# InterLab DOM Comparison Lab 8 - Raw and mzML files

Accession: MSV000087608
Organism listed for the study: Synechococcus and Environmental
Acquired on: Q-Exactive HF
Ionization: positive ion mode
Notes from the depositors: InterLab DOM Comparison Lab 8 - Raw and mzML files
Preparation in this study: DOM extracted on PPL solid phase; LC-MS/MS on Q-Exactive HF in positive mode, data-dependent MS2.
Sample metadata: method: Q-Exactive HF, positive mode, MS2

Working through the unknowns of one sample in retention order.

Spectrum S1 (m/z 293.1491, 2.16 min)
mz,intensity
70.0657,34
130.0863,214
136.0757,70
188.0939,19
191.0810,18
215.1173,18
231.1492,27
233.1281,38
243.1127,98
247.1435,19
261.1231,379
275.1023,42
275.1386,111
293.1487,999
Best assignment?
Ion formula probably C15H21N2O4+.
Peaks: m/z 293.1487 C15H21N2O4+ (precursor) | m/z 275.1386 C15H19N2O3+ | m/z 261.1231 C14H17N2O3+ | m/z 247.1435 C14H19N2O2+ | m/z 243.1127 C14H15N2O2+ | m/z 233.1281 C13H17N2O2+ | m/z 231.1492 C14H19N2O+ | m/z 215.1173 C13H15N2O+ | m/z 191.0810 C10H11N2O2+ | m/z 136.0757 C8H10NO+ | m/z 130.0863 C6H12NO2+ | m/z 70.0657 C4H8N+

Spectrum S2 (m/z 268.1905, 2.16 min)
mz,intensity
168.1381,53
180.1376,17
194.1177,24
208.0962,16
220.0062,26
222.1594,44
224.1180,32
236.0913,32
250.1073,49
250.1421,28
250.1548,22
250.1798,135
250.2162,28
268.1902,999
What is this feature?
The ion is C15H26NO3+.

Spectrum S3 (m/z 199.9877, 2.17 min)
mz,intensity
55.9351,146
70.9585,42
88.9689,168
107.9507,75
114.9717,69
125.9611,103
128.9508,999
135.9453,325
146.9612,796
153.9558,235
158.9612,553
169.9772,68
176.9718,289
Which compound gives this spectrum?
Reads as inorganic or metal-containing ion.

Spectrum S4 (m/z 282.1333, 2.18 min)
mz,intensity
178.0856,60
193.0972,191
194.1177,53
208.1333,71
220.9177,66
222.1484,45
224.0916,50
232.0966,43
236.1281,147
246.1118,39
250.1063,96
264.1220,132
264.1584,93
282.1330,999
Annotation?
C14H20NO5+; most likely C14H19NO5 as [M+H]+. No structure assigned.

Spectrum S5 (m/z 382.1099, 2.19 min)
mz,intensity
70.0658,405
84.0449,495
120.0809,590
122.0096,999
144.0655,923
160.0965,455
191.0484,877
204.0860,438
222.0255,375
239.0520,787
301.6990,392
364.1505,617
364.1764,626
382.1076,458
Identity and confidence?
Small ions: 144.0655 C6H10NO3+, 120.0809 C8H10N+, 84.0449 C4H6NO+. Commonly read as 120.0809 (phenylalanine immonium), 84.0449 (glutamate or glutamine fragment), though other structures fit.

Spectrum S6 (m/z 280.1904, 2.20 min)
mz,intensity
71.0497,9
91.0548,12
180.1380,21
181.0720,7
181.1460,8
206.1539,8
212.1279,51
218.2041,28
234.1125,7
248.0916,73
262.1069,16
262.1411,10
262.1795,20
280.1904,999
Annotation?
Ion formula probably C16H26NO3+.

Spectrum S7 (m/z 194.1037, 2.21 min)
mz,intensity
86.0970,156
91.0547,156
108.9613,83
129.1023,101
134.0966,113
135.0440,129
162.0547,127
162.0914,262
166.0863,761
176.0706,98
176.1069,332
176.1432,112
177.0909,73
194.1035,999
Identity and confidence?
Ion formula probably C8H12N5O+. The call may need more than this one scan.

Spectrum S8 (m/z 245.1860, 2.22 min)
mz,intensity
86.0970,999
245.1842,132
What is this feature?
Tentatively H-Leu-Ile-OH, CCC(C)C(NC(=O)C(N)CC(C)C)C(=O)O or a related isomer (C12H24N2O3, [M+H]+). Likely class: Carboxylic acids and derivatives.
Peaks: m/z 245.1842 C12H25N2O3+ (precursor) | m/z 86.0970 C5H12N+
Possible structures for C12H24N2O3 [M+H]+ (probability): 6% Isoleucylisoleucine, CCC(C)C(N)C(=O)NC(C(=O)O)C(C)CC | 5% Leucylleucine, CC(C)CC(N)C(=O)NC(CC(C)C)C(=O)O | 5% H-Leu-Ile-OH, CCC(C)C(NC(=O)C(N)CC(C)C)C(=O)O | 4% H-Ile-Leu-OH, CCC(C)C(N)C(=O)NC(CC(C)C)C(=O)O | 80% something else

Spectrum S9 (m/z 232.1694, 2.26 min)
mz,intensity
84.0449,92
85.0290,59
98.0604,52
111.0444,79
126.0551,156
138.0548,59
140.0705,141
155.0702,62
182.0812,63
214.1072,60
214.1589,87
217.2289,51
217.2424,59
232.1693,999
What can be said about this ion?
Ion formula probably C15H22NO+.

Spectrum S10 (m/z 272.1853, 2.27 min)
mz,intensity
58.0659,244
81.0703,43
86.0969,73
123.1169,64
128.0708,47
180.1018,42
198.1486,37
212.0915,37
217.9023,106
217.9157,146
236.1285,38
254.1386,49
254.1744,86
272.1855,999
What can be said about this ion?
C14H26NO4+; most likely C14H25NO4 as [M+H]+. No structure assigned. This scan alone may not settle the call.
Peaks: m/z 272.1855 C14H26NO4+ (precursor) | m/z 198.1486 C11H20NO2+ | m/z 128.0708 C6H10NO2+ | m/z 123.1169 C9H15+ | m/z 86.0969 C5H12N+ | m/z 81.0703 C6H9+ | m/z 58.0659 C3H8N+
Possible structures for C14H25NO4 [M+H]+ (probability): 5% COC(=O)CCC(=O)OC1CC(C)(C)NC(C)(C)C1 | 5% CC1(C)CC(OC(=O)CCCC(=O)O)CC(C)(C)N1 | 90% something else

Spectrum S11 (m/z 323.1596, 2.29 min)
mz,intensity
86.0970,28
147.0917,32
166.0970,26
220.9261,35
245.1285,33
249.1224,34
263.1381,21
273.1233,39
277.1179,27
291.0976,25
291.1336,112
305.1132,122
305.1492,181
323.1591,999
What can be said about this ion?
Ion formula probably C16H23N2O5+.
Peaks: m/z 323.1591 C16H23N2O5+ (precursor) | m/z 305.1492 C16H21N2O4+ | m/z 291.1336 C15H19N2O4+ | m/z 277.1179 C14H17N2O4+ | m/z 273.1233 C15H17N2O3+ | m/z 245.1285 C14H17N2O2+ | m/z 147.0917 C9H11N2+ | m/z 86.0970 C5H12N+

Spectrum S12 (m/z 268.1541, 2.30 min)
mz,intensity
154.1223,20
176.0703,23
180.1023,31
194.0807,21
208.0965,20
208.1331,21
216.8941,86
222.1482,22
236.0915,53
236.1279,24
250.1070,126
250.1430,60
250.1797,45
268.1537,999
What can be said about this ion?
Ion formula probably C14H22NO4+.

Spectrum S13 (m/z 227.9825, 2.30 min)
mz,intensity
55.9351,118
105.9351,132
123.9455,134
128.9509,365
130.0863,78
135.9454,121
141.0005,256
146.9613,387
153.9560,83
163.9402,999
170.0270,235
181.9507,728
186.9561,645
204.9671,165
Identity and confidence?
Reads as inorganic or metal-containing ion.

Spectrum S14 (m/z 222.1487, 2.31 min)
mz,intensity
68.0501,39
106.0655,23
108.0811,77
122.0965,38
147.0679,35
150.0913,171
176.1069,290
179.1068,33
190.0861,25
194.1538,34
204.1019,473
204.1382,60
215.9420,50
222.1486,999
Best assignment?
The ion is C13H20NO2+.
Peaks: m/z 222.1486 C13H20NO2+ (precursor) | m/z 204.1382 C13H18NO+ | m/z 194.1538 C12H20NO+ | m/z 179.1068 C11H15O2+ | m/z 176.1069 C11H14NO+ | m/z 150.0913 C9H12NO+ | m/z 122.0965 C8H12N+ | m/z 108.0811 C7H10N+ | m/z 106.0655 C7H8N+ | m/z 68.0501 C4H6N+

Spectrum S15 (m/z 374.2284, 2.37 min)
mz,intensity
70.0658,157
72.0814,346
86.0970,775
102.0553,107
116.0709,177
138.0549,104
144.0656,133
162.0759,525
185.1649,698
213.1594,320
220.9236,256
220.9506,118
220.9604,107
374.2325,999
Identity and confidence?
Tentative formulas, best first: C17H32N3O6+ (score 0.18, explains 58%). Small ions: 144.0656 C6H10NO3+, 138.0549 C7H8NO2+, 116.0709 C5H10NO2+, 102.0553 C4H8NO2+, 86.0970 C5H12N+. Commonly read as 86.0970 (leucine or isoleucine immonium), though other structures fit.

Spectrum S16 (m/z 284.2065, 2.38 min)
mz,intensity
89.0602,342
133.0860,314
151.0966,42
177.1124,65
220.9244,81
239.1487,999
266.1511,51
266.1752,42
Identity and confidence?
[M+NH4]+ of C12H26O6; best candidate, uncertain: 3,6,9,12,15-Pentaoxaheptadecan-1-ol, CCOCCOCCOCCOCCOCCO. Likely class: Organooxygen compounds.
Peaks: m/z 239.1487 C10H23O6+ | m/z 151.0966 C6H15O4+ | m/z 133.0860 C6H13O3+ | m/z 89.0602 C4H9O2+
Possible structures for C12H26O6 [M+NH4]+ (probability): 52% 3,6,9,12,15-Pentaoxaheptadecan-1-ol, CCOCCOCCOCCOCCOCCO | 48% something else

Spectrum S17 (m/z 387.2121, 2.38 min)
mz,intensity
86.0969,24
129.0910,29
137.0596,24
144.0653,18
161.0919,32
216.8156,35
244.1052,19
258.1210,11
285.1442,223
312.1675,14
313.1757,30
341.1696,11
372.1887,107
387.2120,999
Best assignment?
Tentative formulas, best first: C18H31N2O7+ (score 0.73, explains 82%). Top candidate: [M+H]+ of C18H30N2O7. Under C18H31N2O7+: fragments: 313.1757 C15H25N2O5+, 285.1442 C13H21N2O5+, 161.0919 C6H13N2O3+, 144.0653 C6H10NO3+, 137.0596 C8H9O2+, 129.0910 C7H13O2+, 86.0969 C5H12N+.

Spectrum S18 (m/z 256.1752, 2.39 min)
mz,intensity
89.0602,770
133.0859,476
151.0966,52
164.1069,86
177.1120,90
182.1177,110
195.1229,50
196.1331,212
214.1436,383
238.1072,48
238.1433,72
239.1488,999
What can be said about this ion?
Neutral losses: NH3 to 239.1488. Small ions: 151.0966 C6H15O4+.

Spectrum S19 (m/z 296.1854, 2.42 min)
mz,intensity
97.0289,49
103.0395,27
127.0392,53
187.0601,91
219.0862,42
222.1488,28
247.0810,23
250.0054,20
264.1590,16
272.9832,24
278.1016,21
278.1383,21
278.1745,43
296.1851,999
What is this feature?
Ion formula probably C16H26NO4+. The call may need more than this one scan.

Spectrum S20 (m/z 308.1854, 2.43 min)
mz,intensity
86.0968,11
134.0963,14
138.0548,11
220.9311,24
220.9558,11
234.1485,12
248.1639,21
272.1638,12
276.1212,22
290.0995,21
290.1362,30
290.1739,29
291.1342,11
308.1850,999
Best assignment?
Ion formula probably C17H26NO4+.

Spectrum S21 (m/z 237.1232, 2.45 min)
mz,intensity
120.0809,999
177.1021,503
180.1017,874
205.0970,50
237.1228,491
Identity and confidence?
Likely methyl (2S)-2-[(2-aminoacetyl)amino]-3-phenylpropanoate, COC(=O)C(Cc1ccccc1)NC(=O)CN or a close isomer (C12H16N2O3, [M+H]+). Likely class: Carboxylic acids and derivatives.
Peaks: m/z 237.1228 C12H17N2O3+ (precursor) | m/z 205.0970 C11H13N2O2+ | m/z 180.1017 C10H14NO2+ | m/z 177.1021 C10H13N2O+ | m/z 120.0809 C8H10N+
Possible structures for C12H16N2O3 [M+H]+ (probability): 75% methyl (2S)-2-[(2-aminoacetyl)amino]-3-phenylpropanoate, COC(=O)C(Cc1ccccc1)NC(=O)CN | 25% something else

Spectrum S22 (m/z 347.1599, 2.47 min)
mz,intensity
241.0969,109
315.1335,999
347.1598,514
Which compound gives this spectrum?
Tentatively COc1cc(-c2nc3c(n2O)C(=O)CC(C)(C)C3)cc(OC)c1OC or a related isomer (C18H22N2O5, [M+H]+).
Peaks: m/z 347.1598 C18H23N2O5+ (precursor) | m/z 315.1335 C17H19N2O4+ | m/z 241.0969 C14H13N2O2+

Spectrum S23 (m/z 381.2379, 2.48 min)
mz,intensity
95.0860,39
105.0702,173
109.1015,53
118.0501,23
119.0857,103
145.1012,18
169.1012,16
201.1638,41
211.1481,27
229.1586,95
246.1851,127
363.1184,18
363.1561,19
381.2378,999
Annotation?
Tentative formulas, best first: C20H33N2O5+ (score 0.71, explains 83%). Top candidate: [M+H]+ of C20H32N2O5. Under C20H33N2O5+: peaks explained: 246.1851 C16H24NO+, 229.1586 C16H21O+, 201.1638 C15H21+, 169.1012 C13H13+, 145.1012 C11H13+, 119.0857 C9H11+, 118.0501 C4H8NO3+, 109.1015 C8H13+, 105.0702 C8H9+, 95.0860 C7H11+.

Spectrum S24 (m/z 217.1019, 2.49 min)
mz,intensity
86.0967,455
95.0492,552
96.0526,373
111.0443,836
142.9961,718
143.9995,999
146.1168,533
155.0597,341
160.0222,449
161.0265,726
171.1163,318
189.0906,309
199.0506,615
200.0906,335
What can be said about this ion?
Small ions: 111.0443 C6H7O2+, 95.0492 C6H7O+, 86.0967 C5H12N+. Commonly read as 86.0967 (leucine or isoleucine immonium), though other structures fit.

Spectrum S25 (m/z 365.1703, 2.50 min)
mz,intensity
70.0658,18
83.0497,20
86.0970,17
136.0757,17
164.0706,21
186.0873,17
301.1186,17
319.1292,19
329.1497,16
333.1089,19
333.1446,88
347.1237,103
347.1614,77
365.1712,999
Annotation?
The ion is C18H25N2O6+. Another ion of the same compound would help confirm this.
Peaks: m/z 365.1712 C18H25N2O6+ (precursor) | m/z 347.1614 C18H23N2O5+ | m/z 333.1446 C17H21N2O5+ | m/z 329.1497 C18H21N2O4+ | m/z 319.1292 C16H19N2O5+ | m/z 301.1186 C16H17N2O4+ | m/z 164.0706 C9H10NO2+ | m/z 136.0757 C8H10NO+ | m/z 86.0970 C5H12N+ | m/z 83.0497 C5H7O+ | m/z 70.0658 C4H8N+

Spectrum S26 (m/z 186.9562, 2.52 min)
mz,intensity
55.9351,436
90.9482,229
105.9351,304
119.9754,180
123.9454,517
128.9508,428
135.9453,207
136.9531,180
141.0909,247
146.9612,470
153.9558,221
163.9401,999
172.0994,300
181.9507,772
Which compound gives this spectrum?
Reads as inorganic or metal-containing ion.

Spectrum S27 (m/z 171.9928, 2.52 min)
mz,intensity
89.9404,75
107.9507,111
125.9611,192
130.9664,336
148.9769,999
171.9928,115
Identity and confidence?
Reads as inorganic or metal-containing ion.

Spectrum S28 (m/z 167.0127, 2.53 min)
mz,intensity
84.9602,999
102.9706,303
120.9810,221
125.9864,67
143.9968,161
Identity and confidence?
Reads as inorganic or metal-containing ion.

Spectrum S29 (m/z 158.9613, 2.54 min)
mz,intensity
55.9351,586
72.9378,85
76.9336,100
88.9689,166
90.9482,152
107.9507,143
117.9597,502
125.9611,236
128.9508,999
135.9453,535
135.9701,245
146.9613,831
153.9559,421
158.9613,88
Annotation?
Reads as inorganic or metal-containing ion.
